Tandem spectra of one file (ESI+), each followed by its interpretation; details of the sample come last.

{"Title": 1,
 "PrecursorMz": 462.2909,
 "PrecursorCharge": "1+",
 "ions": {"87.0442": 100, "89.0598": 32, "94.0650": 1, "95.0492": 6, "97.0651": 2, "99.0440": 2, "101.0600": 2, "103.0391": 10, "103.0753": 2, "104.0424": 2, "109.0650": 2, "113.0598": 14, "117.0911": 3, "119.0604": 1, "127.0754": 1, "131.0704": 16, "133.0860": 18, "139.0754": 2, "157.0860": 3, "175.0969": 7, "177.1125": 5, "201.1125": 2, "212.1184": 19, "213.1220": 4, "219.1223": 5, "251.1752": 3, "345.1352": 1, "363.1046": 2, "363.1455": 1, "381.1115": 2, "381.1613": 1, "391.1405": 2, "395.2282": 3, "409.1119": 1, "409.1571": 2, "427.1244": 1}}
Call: C19H44NO11+; most likely C19H40O11 as [M+NH4]+. No structure assigned. Class: Organooxygen compounds. Retention 4.0 min.
Fragment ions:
- 87.0442 = C4H7O2+
- 89.0598 = C4H9O2+
- 95.0492 = C6H7O+
- 103.0391 = C4H7O3+
- 113.0598 = C6H9O2+
- 131.0704 = C6H11O3+
- 133.0860 = C6H13O3+
- 175.0969 = C8H15O4+
- 177.1125 = C8H17O4+
- 219.1223 = C10H19O5+
Structure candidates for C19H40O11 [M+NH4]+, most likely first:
- COC(O)COCCOCCOCCOCCOCCOCCOCCOCCO (0.18)
- OCCOCCOCCOCCOCCOCCOCCOCCOCCOCO (0.05)
- something else (0.77)

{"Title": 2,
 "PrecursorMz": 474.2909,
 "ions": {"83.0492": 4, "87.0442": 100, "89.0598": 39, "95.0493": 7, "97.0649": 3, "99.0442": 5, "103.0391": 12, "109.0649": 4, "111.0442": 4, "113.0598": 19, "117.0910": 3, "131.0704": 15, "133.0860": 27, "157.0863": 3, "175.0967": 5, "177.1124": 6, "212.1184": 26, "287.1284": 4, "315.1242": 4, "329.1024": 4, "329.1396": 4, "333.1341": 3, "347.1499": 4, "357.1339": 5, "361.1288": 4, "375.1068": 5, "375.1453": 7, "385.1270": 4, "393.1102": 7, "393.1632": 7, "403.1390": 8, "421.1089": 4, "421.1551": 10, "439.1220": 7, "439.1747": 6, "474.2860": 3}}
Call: C20H44NO11+; most likely C20H40O11 as [M+NH4]+. No structure assigned. Retention 4.0 min.
Fragment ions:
- 87.0442 = C4H7O2+
- 89.0598 = C4H9O2+
- 95.0493 = C6H7O+
- 99.0442 = C5H7O2+
- 103.0391 = C4H7O3+
- 109.0649 = C7H9O+
- 113.0598 = C6H9O2+
- 131.0704 = C6H11O3+
- 133.0860 = C6H13O3+
- 175.0967 = C8H15O4+
- 177.1124 = C8H17O4+
- 474.2860 = C20H44NO11+ precursor

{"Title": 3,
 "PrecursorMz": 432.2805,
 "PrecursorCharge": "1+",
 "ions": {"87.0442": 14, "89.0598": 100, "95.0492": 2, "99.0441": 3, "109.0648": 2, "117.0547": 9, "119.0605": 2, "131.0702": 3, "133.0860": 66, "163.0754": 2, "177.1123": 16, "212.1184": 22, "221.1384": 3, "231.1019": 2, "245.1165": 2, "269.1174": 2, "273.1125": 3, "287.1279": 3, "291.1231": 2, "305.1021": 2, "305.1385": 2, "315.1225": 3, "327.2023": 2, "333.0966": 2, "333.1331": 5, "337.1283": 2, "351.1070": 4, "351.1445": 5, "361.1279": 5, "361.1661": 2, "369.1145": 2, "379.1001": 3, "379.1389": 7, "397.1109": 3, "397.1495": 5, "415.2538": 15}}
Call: [M+NH4]+ of C18H38O10, probably Nonaethylene glycol, OCCOCCOCCOCCOCCOCCOCCOCCOCCO. Retention 4.0 min.
Fragment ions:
- 87.0442 = C4H7O2+
- 89.0598 = C4H9O2+ (*CCOCCO)
- 117.0547 = C5H9O3+
- 133.0860 = C6H13O3+ (*CCOCCOCCO)
- 177.1123 = C8H17O4+ (*CCOCCOCCOCCO)
- 415.2538 = C18H39O10+ loss of NH3
Structure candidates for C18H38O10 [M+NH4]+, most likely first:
- Nonaethylene glycol, OCCOCCOCCOCCOCCOCCOCCOCCOCCO (0.84)
- something else (0.16)

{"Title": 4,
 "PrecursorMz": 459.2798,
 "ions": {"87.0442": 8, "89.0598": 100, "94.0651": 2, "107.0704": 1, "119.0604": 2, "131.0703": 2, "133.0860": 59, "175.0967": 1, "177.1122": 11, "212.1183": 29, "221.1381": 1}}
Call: [M+H]+ of C20H42O11, probably decaethylene glycol, OCCOCCOCCOCCOCCOCCOCCOCCOCCOCCO. Retention 4.1 min.
Fragment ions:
- 87.0442 = C4H7O2+
- 89.0598 = C4H9O2+ (*CCOCCO)
- 133.0860 = C6H13O3+ (*CCOCCOCCO)
- 177.1122 = C8H17O4+ (*CCOCCOCCOCCO)
Structure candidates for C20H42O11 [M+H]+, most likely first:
- decaethylene glycol, OCCOCCOCCOCCOCCOCCOCCOCCOCCOCCO (0.74)
- something else (0.26)

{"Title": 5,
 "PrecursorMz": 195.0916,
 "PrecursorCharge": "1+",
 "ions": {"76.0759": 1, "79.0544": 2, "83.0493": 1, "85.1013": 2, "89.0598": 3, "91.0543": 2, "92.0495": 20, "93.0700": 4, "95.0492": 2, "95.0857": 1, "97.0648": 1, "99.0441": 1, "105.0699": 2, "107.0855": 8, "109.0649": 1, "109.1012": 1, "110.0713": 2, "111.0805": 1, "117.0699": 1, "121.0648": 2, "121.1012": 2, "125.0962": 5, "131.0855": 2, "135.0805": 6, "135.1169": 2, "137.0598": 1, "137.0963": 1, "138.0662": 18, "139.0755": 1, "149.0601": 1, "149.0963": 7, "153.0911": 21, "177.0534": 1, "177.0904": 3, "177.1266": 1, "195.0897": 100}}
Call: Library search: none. Formula: undetermined. Low-mass fragments fit 135.1169 C10H15+, 131.0855 C10H11+, 121.1012 C9H13+, 107.0855 C8H11+, 105.0699 C8H9+, 93.0700 C7H9+, 91.0543 C7H7+, 85.1013 C6H13+, 76.0759 C3H10NO+. Retention 4.1 min.

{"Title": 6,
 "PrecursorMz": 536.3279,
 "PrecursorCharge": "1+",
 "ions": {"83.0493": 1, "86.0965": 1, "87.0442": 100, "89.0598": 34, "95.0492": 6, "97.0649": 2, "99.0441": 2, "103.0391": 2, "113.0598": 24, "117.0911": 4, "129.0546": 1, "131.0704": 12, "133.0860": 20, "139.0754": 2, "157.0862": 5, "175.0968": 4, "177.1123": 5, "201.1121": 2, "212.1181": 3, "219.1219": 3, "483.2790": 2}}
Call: C22H50NO13+; most likely C22H46O13 as [M+NH4]+. No structure assigned. Class: Organooxygen compounds. Retention 4.2 min.
Fragment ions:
- 87.0442 = C4H7O2+
- 89.0598 = C4H9O2+
- 95.0492 = C6H7O+
- 113.0598 = C6H9O2+
- 131.0704 = C6H11O3+
- 133.0860 = C6H13O3+
- 157.0862 = C8H13O3+
- 177.1123 = C8H17O4+

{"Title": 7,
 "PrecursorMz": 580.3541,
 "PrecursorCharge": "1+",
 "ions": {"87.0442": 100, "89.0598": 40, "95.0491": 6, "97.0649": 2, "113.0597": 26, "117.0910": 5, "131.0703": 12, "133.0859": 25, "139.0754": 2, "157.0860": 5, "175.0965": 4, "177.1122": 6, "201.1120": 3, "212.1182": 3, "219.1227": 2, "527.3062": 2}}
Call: Tentative composition C24H54NO14+. Class: Organooxygen compounds. Retention 4.2 min.
Fragment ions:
- 87.0442 = C4H7O2+
- 89.0598 = C4H9O2+
- 95.0491 = C6H7O+
- 113.0597 = C6H9O2+
- 117.0910 = C6H13O2+
- 131.0703 = C6H11O3+
- 133.0859 = C6H13O3+
- 157.0860 = C8H13O3+
- 177.1122 = C8H17O4+
Structure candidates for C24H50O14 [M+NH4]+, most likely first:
- OCCOCCOCCOCCOCCOCCOCCOCCOCCOCCOCCOCCOO (0.20)
- OCCOCCOCCOCCOCCOCCOOCCOCCOCCOCCOCCOCCO (0.04)
- something else (0.76)

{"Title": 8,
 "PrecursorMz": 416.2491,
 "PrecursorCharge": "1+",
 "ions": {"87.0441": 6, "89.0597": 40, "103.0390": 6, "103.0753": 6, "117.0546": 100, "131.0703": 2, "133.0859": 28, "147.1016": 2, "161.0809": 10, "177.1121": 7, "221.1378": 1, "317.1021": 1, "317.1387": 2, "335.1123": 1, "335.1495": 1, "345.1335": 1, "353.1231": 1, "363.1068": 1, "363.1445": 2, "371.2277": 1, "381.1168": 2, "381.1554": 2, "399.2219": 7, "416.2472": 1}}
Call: [M+NH4]+ of C17H34O10; a weak lead is COC(=O)COCCOCCOCCOCCOCCOCCOCCO or something close to it. Class: Carboxylic acids and derivatives. Retention 4.3 min.
Fragment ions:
- 87.0441 = C4H7O2+
- 89.0597 = C4H9O2+
- 103.0390 = C4H7O3+
- 103.0753 = C5H11O2+
- 117.0546 = C5H9O3+
- 133.0859 = C6H13O3+
- 161.0809 = C7H13O4+
- 177.1121 = C8H17O4+
- 399.2219 = C17H35O10+ loss of NH3
- 416.2472 = C17H38NO10+ precursor
Structure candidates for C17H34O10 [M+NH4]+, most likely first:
- COC(=O)COCCOCCOCCOCCOCCOCCOCCO (0.38)
- something else (0.62)

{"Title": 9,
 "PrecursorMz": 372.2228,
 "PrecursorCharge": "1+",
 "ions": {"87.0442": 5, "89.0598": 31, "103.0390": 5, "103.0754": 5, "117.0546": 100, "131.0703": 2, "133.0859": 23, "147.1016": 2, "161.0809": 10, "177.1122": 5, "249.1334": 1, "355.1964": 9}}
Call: [M+NH4]+ of C15H30O9, probably COC(=O)COCCOCCOCCOCCOCCOCCO. Retention 4.1 min.
Fragment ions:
- 87.0442 = C4H7O2+
- 89.0598 = C4H9O2+ (*CCOCCO)
- 103.0390 = C4H7O3+
- 103.0754 = C5H11O2+
- 117.0546 = C5H9O3+
- 133.0859 = C6H13O3+ (*CCOCCOCCO)
- 161.0809 = C7H13O4+
- 177.1122 = C8H17O4+ (*CCOCCOCCOCCO)
- 355.1964 = C15H31O9+ loss of NH3
Structure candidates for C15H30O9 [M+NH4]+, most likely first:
- COC(=O)COCCOCCOCCOCCOCCOCCO (0.73)
- O=C(O)CCOCCOCCOCCOCCOCCOCCO (0.05)
- something else (0.22)

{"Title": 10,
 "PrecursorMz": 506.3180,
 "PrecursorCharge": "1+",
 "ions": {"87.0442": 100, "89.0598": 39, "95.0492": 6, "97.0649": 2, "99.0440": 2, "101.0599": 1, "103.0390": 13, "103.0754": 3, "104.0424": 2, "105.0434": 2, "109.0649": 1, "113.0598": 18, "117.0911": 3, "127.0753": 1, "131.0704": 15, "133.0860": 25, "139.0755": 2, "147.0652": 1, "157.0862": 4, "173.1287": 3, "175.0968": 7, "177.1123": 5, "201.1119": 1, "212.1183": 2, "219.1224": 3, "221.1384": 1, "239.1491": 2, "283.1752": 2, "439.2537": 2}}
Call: Tentative composition C21H48NO12+. Class: Organooxygen compounds. Retention 4.2 min.
Fragment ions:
- 87.0442 = C4H7O2+
- 89.0598 = C4H9O2+
- 95.0492 = C6H7O+
- 103.0390 = C4H7O3+
- 113.0598 = C6H9O2+
- 131.0704 = C6H11O3+
- 133.0860 = C6H13O3+
- 175.0968 = C8H15O4+
- 177.1123 = C8H17O4+
Structure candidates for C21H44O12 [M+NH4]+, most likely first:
- OCCOCCOCC(COCCOCCO)(COCCOCCO)COCCOCCO (0.10)
- COC(O)COCCOCCOCCOCCOCCOCCOCCOCCOCCO (0.05)
- something else (0.85)

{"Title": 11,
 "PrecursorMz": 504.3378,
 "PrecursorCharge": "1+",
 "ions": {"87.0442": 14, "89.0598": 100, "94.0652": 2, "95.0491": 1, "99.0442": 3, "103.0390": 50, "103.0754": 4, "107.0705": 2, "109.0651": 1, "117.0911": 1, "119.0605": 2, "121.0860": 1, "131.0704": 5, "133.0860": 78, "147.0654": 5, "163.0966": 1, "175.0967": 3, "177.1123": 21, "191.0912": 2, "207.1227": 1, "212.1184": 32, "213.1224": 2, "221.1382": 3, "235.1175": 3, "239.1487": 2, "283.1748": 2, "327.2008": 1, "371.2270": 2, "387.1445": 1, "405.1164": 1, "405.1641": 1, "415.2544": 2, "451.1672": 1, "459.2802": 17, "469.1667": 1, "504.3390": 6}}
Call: Tentative composition C22H50NO11+. Retention 4.1 min.
Fragment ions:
- 87.0442 = C4H7O2+
- 89.0598 = C4H9O2+
- 103.0390 = C4H7O3+
- 103.0754 = C5H11O2+
- 131.0704 = C6H11O3+
- 133.0860 = C6H13O3+
- 147.0654 = C6H11O4+
- 177.1123 = C8H17O4+
- 459.2802 = C20H43O11+ loss of C2H7N
- 504.3390 = C22H50NO11+ precursor
Structure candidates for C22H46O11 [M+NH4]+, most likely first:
- CCOCCOCCOCCOCCOCCOCCOCCOCCOCCOCCO (0.24)
- something else (0.76)

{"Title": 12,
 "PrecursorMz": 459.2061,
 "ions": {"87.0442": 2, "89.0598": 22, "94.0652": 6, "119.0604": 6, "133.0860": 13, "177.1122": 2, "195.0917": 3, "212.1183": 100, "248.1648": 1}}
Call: Tentative composition C21H32NO10+. What was isolated is the M+1 isotope of that ion. Retention 4.1 min.

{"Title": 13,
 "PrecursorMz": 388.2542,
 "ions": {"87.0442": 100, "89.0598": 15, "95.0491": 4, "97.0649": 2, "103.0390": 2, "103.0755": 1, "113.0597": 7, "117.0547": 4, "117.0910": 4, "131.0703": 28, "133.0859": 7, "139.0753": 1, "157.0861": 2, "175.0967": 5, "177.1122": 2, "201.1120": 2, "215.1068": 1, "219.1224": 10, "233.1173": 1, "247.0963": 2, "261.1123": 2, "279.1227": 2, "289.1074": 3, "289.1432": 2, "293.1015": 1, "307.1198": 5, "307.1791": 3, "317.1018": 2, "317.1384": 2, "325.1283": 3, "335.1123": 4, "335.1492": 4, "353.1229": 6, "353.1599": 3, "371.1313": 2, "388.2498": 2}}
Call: [M+NH4]+ of C16H34O9; best candidate, uncertain: Octaethylene glycol, OCCOCCOCCOCCOCCOCCOCCOCCO. Retention 4.3 min.
Fragment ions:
- 87.0442 = C4H7O2+
- 89.0598 = C4H9O2+
- 113.0597 = C6H9O2+
- 117.0910 = C6H13O2+
- 131.0703 = C6H11O3+
- 133.0859 = C6H13O3+
- 175.0967 = C8H15O4+
- 388.2498 = C16H38NO9+ precursor
Structure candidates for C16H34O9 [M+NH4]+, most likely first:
- Octaethylene glycol, OCCOCCOCCOCCOCCOCCOCCOCCO (0.55)
- something else (0.45)

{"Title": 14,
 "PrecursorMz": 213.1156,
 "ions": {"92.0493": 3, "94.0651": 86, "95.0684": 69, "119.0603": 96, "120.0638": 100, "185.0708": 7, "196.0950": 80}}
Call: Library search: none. Formula: undetermined. Low-mass fragments fit 94.0651 C6H8N+. Retention 4.2 min.

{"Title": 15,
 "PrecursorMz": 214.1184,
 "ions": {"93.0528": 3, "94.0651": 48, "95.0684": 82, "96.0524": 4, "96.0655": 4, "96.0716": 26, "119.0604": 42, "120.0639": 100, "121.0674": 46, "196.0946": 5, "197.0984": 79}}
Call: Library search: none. Formula: undetermined. Low-mass fragments fit 94.0651 C6H8N+. Retention 4.1 min.

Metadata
Source given for the study: environmental samples
Instrument: Q Exactive
Study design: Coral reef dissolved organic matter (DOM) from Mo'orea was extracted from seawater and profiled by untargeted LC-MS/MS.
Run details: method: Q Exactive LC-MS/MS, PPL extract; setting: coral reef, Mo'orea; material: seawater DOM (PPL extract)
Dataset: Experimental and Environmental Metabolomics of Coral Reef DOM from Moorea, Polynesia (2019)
